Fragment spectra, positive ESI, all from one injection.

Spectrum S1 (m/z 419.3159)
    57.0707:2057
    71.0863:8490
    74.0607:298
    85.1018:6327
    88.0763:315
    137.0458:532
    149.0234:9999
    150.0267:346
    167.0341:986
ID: C26H43O4+; most likely C26H42O4 as [M+H]+. No structure assigned. RT = 4.0 min.
Chance of each structure for C26H42O4 [M+H]+: Diisononyl phthalate, CC(C)CCCCCCOC(=O)c1ccccc1C(=O)OCCCCCCC(C)C 30% | Bis(3,5,5-trimethylhexyl) phthalate, CC(CCOC(=O)c1ccccc1C(=O)OCCC(C)CC(C)(C)C)CC(C)(C)C 5% | bis(2,4-dimethylheptyl) benzene-1,2-dicarboxylate, CCCC(C)CC(C)COC(=O)c1ccccc1C(=O)OCC(C)CC(C)CCC 3% | other 62%
Peak assignments: m/z 57.0707 C4H9+ | m/z 71.0863 C5H11+ | m/z 85.1018 C6H13+ | m/z 149.0234 C8H5O3+ | m/z 167.0341 C8H7O4+

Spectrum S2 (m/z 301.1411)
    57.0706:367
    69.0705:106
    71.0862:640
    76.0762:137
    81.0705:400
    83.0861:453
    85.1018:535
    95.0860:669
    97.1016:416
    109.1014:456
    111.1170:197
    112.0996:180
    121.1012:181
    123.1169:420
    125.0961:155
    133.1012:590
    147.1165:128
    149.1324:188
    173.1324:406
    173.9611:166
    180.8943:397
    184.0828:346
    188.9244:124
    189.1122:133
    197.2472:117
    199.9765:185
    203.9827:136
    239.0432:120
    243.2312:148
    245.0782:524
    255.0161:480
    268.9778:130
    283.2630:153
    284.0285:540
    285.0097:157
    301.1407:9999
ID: Ion formula probably C16H22NaO4+. RT = 4.2 min.
Peak assignments: m/z 57.0706 C4H9+ | m/z 69.0705 C5H9+ | m/z 71.0862 C5H11+ | m/z 81.0705 C6H9+ | m/z 83.0861 C6H11+ | m/z 85.1018 C6H13+ | m/z 95.0860 C7H11+ | m/z 97.1016 C7H13+ | m/z 109.1014 C8H13+ | m/z 111.1170 C8H15+ | m/z 121.1012 C9H13+ | m/z 123.1169 C9H15+ | m/z 125.0961 C8H13O+ | m/z 133.1012 C10H13+ | m/z 147.1165 C11H15+ | m/z 149.1324 C11H17+ | m/z 173.1324 C13H17+ | m/z 189.1122 C9H17O4+ | m/z 245.0782 C12H14NaO4+ | m/z 301.1407 C16H22NaO4+ precursor

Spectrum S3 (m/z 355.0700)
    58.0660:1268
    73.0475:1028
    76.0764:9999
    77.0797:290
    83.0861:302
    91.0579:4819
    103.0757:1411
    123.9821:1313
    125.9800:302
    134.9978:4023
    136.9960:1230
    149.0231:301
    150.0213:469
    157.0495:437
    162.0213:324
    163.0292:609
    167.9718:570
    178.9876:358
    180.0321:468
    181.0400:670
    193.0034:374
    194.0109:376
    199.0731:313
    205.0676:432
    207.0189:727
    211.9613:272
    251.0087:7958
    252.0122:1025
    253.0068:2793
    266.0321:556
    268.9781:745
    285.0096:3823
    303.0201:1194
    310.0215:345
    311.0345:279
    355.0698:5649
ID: Fragments with one fitting formula: 103.0757 C5H11O2+, 76.0764 C3H10NO+, 58.0660 C3H8N+. Formula: undetermined. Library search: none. RT = 4.1 min

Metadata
Organism: Aspergillus nidulans
Acquired on: Q Exactive
Preparation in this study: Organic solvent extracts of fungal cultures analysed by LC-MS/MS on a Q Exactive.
Strain: FGSC A4
Extract: organic solvent extract
Genotype: rpdA knockdown
Project: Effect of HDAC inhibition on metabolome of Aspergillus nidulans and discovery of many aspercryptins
